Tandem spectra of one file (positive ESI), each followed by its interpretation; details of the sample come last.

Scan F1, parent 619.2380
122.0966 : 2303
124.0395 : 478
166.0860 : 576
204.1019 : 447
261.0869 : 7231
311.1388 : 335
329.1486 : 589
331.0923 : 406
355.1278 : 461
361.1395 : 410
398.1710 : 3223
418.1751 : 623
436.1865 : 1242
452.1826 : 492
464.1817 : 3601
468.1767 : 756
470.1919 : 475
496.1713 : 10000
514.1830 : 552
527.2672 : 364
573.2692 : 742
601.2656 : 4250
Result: Ion formula C31H39O13+; adduct and structure open. A better scan would help confirm this. Retention time: 337 s.

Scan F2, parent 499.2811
67.0550 : 830 "C5H7+"
95.0495 : 1267 "C6H7O+"
105.0701 : 1058 "C8H9+"
107.0858 : 1058 "C8H11+"
111.0447 : 3530 "C6H7O2+"
121.1015 : 2629 "C9H13+"
122.0969 : 3633 "C8H12N+"
123.0443 : 5913 "C7H7O2+"
133.1011 : 917 "C10H13+"
137.0962 : 2034 "C9H13O+"
145.1011 : 674 "C11H13+"
175.0752 : 2275 "C11H11O2+"
175.1479 : 2332 "C13H19+"
185.1328 : 852 "C14H17+"
187.1482 : 944 "C14H19+"
203.1430 : 1736 "C14H19O+"
205.1330 : 861 "C12H17N2O+"
213.1266 : 672
231.1379 : 3240 "C15H19O2+"
233.1282 : 2015 "C13H17N2O2+"
234.1130 : 1761 "C13H16NO3+"
251.1391 : 10000 "C13H19N2O3+"
Result: Best ion formula, uncertain: C28H39N2O6+. This ion alone may not settle the call. Retention time: 356 s.

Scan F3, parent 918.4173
81.0706 : 1285 "C6H9+"
85.0289 : 5024 "C4H5O2+"
95.0859 : 1840 "C7H11+"
105.0186 : 2617 "C3H5O4+"
109.0286 : 1082 "C6H5O2+"
109.1014 : 1483 "C8H13+"
123.1169 : 1021 "C9H15+"
127.0392 : 3433 "C6H7O3+"
137.1325 : 709 "C10H17+"
141.0185 : 721 "C6H5O4+"
145.0495 : 1571 "C6H9O4+"
159.0291 : 718 "C6H7O5+"
179.1434 : 688 "C12H19O+"
189.0389 : 690 "C7H9O6+"
231.0499 : 1951 "C9H11O7+"
249.0607 : 768 "C9H13O8+"
261.2212 : 2334 "C18H29O+"
279.2318 : 9629 "C18H31O2+"
297.2425 : 10000 "C18H33O3+"
315.2532 : 2191 "C18H35O4+"
383.2422 : 2233
545.2969 : 1759 "C27H45O11+"
Result: Best ion formula, uncertain: C39H68NO23+. Retention time: 354 s.

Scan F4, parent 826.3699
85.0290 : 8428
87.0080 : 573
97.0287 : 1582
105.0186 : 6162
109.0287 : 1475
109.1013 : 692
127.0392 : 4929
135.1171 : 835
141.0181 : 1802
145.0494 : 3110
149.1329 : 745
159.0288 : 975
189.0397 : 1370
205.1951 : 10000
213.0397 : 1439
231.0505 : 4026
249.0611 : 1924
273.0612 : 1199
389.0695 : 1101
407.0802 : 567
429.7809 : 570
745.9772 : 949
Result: Small ions: 159.0288 C6H7O5+, 149.1329 C11H17+, 145.0494 C6H9O4+, 135.1171 C10H15+, 127.0392 C6H7O3+, 109.1013 C8H13+, 109.0287 C6H5O2+, 105.0186 C3H5O4+, 97.0287 C5H5O2+, 87.0080 C3H3O3+, 85.0290 C4H5O2+. Retention time: 366 s.

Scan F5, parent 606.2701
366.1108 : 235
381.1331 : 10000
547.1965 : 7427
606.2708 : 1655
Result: Neutral losses: C3H9N to 547.1965. Tentative formulas, best first: C34H40NO9+ (95% of fragment height). Under C34H40NO9+: peaks explained: 547.1965 C31H31O9+, 381.1331 C22H21O6+. Retention time: 335 s.

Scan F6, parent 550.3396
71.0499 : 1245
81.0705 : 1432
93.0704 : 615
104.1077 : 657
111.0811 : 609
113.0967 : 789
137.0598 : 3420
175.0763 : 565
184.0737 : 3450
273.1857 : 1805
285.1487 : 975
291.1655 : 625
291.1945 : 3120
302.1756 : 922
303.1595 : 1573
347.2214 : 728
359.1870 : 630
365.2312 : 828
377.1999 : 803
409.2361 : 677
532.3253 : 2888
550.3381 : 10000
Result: Small ions: 113.0967 C7H13O+, 111.0811 C7H11O+, 93.0704 C7H9+, 81.0705 C6H9+. Retention time: 358 s.

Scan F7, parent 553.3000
81.0705 : 10000 "C6H9+"
93.0704 : 4253 "C7H9+"
95.0860 : 6641 "C7H11+"
97.0653 : 5713 "C6H9O+"
107.0859 : 5703 "C8H11+"
109.0651 : 3813 "C7H9O+"
109.1015 : 5107 "C8H13+"
119.0859 : 5029 "C9H11+"
121.1015 : 7002 "C9H13+"
123.1171 : 4736 "C9H15+"
127.0392 : 5474 "C6H7O3+"
133.1013 : 5151 "C10H13+"
135.1171 : 5269 "C10H15+"
147.1168 : 6733 "C11H15+"
149.1325 : 4990 "C11H17+"
159.1169 : 3687 "C12H15+"
161.1324 : 3555 "C12H17+"
175.1484 : 4089 "C13H19+"
189.1639 : 5371 "C14H21+"
269.2267 : 4114 "C20H29+"
287.2365 : 9170 "C20H31O+"
395.2581 : 4734 "C26H35O3+"
Result: Best ion formula, uncertain: C29H45O10+. Retention time: 365 s.

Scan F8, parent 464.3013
137.0598 : 1223 "C8H9O2+"
163.1116 : 269
181.1225 : 903 "C11H17O2+"
199.1328 : 292
211.1337 : 481 "C12H19O3+"
223.1330 : 974 "C13H19O3+"
275.2008 : 815 "C18H27O2+"
293.2112 : 10000 "C18H29O3+"
303.1588 : 707 "C18H23O4+"
411.2533 : 332
429.2623 : 483
447.2740 : 718 "C26H39O6+ loss of NH3"
464.3014 : 3098 "C26H42NO6+ (precursor)"
Result: Best ion formula, uncertain: C26H42NO6+. Retention time: 359 s.

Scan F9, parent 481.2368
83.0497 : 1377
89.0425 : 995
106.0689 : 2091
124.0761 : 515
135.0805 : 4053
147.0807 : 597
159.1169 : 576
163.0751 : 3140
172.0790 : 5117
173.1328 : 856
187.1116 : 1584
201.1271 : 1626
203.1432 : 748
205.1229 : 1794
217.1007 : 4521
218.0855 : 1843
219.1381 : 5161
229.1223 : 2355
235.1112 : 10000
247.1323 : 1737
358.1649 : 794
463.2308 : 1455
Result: Tentative formulas, best first: C24H37N2O6S+ (87% of fragment height). Under C24H37N2O6S+: fragment formulas: 358.1649 C20H24NO5+, 247.1323 C15H19O3+, 229.1223 C15H17O2+, 219.1381 C14H19O2+, 218.0855 C9H16NO3S+, 205.1229 C13H17O2+, 203.1432 C14H19O+, 201.1271 C14H17O+, 187.1116 C13H15O+, 173.1328 C13H17+, 172.0790 C8H14NOS+, 163.0751 C10H11O2+, 159.1169 C12H15+, 147.0807 C10H11O+, 135.0805 C9H11O+, 124.0761 C7H10NO+, 106.0689 C4H12NS+, 89.0425 C4H9S+, 83.0497 C5H7O+. Retention time: 338 s.

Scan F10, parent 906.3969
82.8784 : 587
85.0291 : 3044 "C4H5O2+"
97.0289 : 444 "C5H5O2+"
98.1060 : 428
105.0187 : 1633 "C3H5O4+"
109.0288 : 548 "C6H5O2+"
125.0970 : 486 "C8H13O+"
127.0393 : 2301 "C6H7O3+"
141.0184 : 691 "C6H5O4+"
145.0498 : 1282 "C6H9O4+"
159.0295 : 791 "C6H7O5+"
189.0391 : 880 "C7H9O6+"
231.0501 : 1731 "C9H11O7+"
249.0609 : 809 "C9H13O8+"
267.2113 : 1171 "C20H27+"
285.2214 : 4121 "C20H29O+"
303.2321 : 10000 "C20H31O2+"
407.0815 : 575 "C15H19O13+"
512.7880 : 508
625.2519 : 515 "C30H41O14+"
745.8992 : 914
902.9568 : 620
Result: Ion C41H64NO21+, likely [M+NH4]+ of C41H60O21; structure open. Retention time: 371 s.

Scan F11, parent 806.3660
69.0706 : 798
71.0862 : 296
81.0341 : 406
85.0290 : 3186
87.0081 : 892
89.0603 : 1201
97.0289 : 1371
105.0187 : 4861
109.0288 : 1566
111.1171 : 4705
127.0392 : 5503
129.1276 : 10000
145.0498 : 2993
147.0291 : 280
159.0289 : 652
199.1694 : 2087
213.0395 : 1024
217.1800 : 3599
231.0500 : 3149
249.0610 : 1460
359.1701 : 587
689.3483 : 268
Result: Small ions: 159.0289 C6H7O5+, 145.0498 C6H9O4+, 129.1276 C8H17O+, 127.0392 C6H7O3+, 111.1171 C8H15+, 109.0288 C6H5O2+, 105.0187 C3H5O4+, 97.0289 C5H5O2+, 89.0603 C4H9O2+, 87.0081 C3H3O3+. Retention time: 332 s.

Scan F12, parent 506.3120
198.1487 : 415 "C11H20NO2+"
300.1589 : 294
318.1701 : 10000 "C18H24NO4+"
474.2845 : 1185 "C27H40NO6+ loss of CH4O"
488.3030 : 900
506.3128 : 2192 "C28H44NO7+ (precursor)"
Result: Best ion formula, uncertain: C28H44NO7+. Retention time: 331 s.

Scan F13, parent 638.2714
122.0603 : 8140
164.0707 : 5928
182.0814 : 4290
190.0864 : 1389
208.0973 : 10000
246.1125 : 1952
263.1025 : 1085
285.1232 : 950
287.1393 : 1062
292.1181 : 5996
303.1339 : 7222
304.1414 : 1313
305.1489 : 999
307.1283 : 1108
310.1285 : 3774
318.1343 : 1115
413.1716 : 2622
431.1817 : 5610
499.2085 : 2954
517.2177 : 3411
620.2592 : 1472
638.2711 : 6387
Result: Small ions: 122.0603 C7H8NO+. Tentative formulas, best first: C29H46NNaO11P+ (100% of fragment height); C33H40N3O10+ (91% of fragment height). Retention time: 332 s.

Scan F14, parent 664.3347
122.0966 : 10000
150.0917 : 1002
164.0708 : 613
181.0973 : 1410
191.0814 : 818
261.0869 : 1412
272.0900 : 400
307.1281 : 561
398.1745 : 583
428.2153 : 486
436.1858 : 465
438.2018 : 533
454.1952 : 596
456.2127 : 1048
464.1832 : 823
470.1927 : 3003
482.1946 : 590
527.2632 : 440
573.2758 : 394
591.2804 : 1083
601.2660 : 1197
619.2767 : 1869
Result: Neutral losses: C2H7N to 619.2767. Small ions: 150.0917 C9H12NO+, 122.0966 C8H12N+. Retention time: 359 s.

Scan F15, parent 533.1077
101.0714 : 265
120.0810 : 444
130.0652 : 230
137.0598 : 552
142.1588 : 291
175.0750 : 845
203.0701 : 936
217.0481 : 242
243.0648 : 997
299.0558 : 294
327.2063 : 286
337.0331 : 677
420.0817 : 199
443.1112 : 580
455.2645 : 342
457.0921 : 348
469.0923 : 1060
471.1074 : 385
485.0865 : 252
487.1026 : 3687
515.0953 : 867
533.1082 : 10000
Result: Neutral losses: CH2O2 to 487.1026, CH2O2 + H2O to 469.0923. Small ions: 142.1588 C9H20N+, 137.0598 C8H9O2+, 130.0652 C9H8N+, 120.0810 C8H10N+, 101.0714 C4H9N2O+. Retention time: 368 s.

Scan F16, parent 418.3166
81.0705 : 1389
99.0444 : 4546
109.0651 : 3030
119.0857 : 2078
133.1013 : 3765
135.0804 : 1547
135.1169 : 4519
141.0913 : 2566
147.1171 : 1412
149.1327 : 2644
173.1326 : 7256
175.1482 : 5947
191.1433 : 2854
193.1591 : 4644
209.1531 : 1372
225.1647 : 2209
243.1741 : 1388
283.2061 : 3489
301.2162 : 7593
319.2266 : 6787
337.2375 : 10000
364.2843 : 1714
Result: Neutral losses: 3 H2O to 364.2843. Tentative formulas, best first: C22H44NO6+ (92% of fragment height). Under C22H44NO6+: fragment formulas: 364.2843 C22H38NO3+, 337.2375 C20H33O4+, 319.2266 C20H31O3+, 301.2162 C20H29O2+, 225.1647 C17H21+, 209.1531 C13H21O2+, 193.1591 C13H21O+, 191.1433 C13H19O+, 175.1482 C13H19+, 173.1326 C13H17+, 149.1327 C11H17+, 147.1171 C11H15+, 141.0913 C8H13O2+, 135.1169 C10H15+, 135.0804 C9H11O+, 133.1013 C10H13+, 119.0857 C9H11+, 109.0651 C7H9O+, 99.0444 C5H7O2+, 81.0705 C6H9+. Retention time: 349 s.

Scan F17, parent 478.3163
180.1379 : 572 "C11H18NO+"
198.1490 : 5156 "C11H20NO2+"
320.1858 : 10000 "C18H26NO4+"
446.2884 : 323
460.2678 : 369
478.3166 : 4126 "C27H44NO6+ (precursor)"
Result: Ion C27H44NO6+, likely [M+H]+ of C27H43NO6; structure open. Retention time: 338 s.

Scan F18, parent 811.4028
70.0658 : 8008 "C4H8N+"
120.0811 : 2610 "C8H10N+"
165.1015 : 875
248.1264 : 1385
259.1459 : 772
265.1542 : 883 "C14H21N2O3+"
279.1340 : 7588 "C14H19N2O4+"
345.1812 : 6587 "C19H25N2O4+"
362.2080 : 10000 "C19H28N3O4+"
370.2118 : 2139 "C19H26N6O2+•"
386.2058 : 771
505.2825 : 867 "C29H37N4O4+"
553.2631 : 1514 "C24H37N6O9+"
602.8325 : 964
619.3148 : 1064
656.1724 : 943
664.3334 : 1726 "C35H46N5O8+"
692.3268 : 2208
730.7031 : 812
783.4035 : 1840
794.3737 : 2012
811.4013 : 6782 "C44H55N6O9+ (precursor)"
Result: Ion C44H55N6O9+, likely [M+H]+ of C44H54N6O9; structure open. A better scan would help confirm this. Retention time: 330 s.

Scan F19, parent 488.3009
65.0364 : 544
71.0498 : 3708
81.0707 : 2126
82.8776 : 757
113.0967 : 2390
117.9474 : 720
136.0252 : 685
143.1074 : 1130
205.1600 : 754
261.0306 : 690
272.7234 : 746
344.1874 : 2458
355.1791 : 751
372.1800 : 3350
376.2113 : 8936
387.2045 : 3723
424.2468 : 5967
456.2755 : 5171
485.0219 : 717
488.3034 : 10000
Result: Best ion formula, uncertain: C28H42NO6+. Retention time: 349 s.

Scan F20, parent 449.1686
81.0703 : 198 "C6H9+"
135.0807 : 224 "C9H11O+"
137.0594 : 348 "C8H9O2+"
138.0631 : 175
144.0786 : 202 "C8H11NNa+"
152.0318 : 1021 "C5H7NNaO3+"
177.0548 : 329 "C10H9O3+"
199.0369 : 936 "C10H8NaO3+"
203.1388 : 330 "C9H19N2O3+"
219.1374 : 163 "C14H19O2+"
227.1143 : 458
228.0990 : 296 "C12H15NNaO2+"
255.1107 : 750 "C13H16N2NaO2+"
256.0950 : 216 "C13H15NNaO3+"
263.1643 : 434 "C16H23O3+"
264.1677 : 544
273.1212 : 3706 "C13H18N2NaO3+"
300.0840 : 299 "C14H15NNaO5+"
302.1475 : 207
328.0790 : 1582 "C15H15NNaO6+"
432.2461 : 214
449.1686 : 10000 "C23H26N2NaO6+ (precursor)"
Result: Best ion formula, uncertain: C23H26N2NaO6+. Retention time: 349 s.

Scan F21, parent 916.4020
81.0705 : 2020 "C6H9+"
85.0290 : 6763 "C4H5O2+"
95.0860 : 1848 "C7H11+"
105.0187 : 3682 "C3H5O4+"
109.0289 : 1600 "C6H5O2+"
109.1014 : 1337 "C8H13+"
121.1014 : 2484 "C9H13+"
127.0392 : 4661 "C6H7O3+"
135.1170 : 2871 "C10H15+"
141.0186 : 1575 "C6H5O4+"
145.0496 : 2145 "C6H9O4+"
189.0397 : 1209 "C7H9O6+"
217.1953 : 1788 "C16H25+"
231.0495 : 2798 "C9H11O7+"
235.2063 : 1307 "C16H27O+"
241.1951 : 1405 "C18H25+"
249.0604 : 1103 "C9H13O8+"
259.2061 : 1858 "C18H27O+"
273.0605 : 1111 "C11H13O8+"
277.2164 : 6626 "C18H29O2+"
295.2267 : 5317 "C18H31O3+"
313.2374 : 10000 "C18H33O4+"
Result: Ion C39H66NO23+, likely [M+NH4]+ of C39H62O23; structure open. Retention time: 341 s.

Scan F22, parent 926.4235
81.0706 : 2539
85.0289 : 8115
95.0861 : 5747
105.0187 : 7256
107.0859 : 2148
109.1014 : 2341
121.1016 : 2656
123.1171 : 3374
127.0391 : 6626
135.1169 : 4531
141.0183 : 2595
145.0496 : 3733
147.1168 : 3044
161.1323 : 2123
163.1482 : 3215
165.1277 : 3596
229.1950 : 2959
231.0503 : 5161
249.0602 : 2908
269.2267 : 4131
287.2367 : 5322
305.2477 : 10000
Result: Small ions: 165.1277 C11H17O+, 163.1482 C12H19+, 161.1323 C12H17+, 147.1168 C11H15+, 145.0496 C6H9O4+, 141.0183 C6H5O4+, 135.1169 C10H15+, 127.0391 C6H7O3+, 123.1171 C9H15+, 121.1016 C9H13+, 109.1014 C8H13+, 107.0859 C8H11+, 105.0187 C3H5O4+, 95.0861 C7H11+, 85.0289 C4H5O2+. Retention time: 340 s.

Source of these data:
Study organism: Viridiplantae
Mass spectrometer: Orbitrap Fusion
Study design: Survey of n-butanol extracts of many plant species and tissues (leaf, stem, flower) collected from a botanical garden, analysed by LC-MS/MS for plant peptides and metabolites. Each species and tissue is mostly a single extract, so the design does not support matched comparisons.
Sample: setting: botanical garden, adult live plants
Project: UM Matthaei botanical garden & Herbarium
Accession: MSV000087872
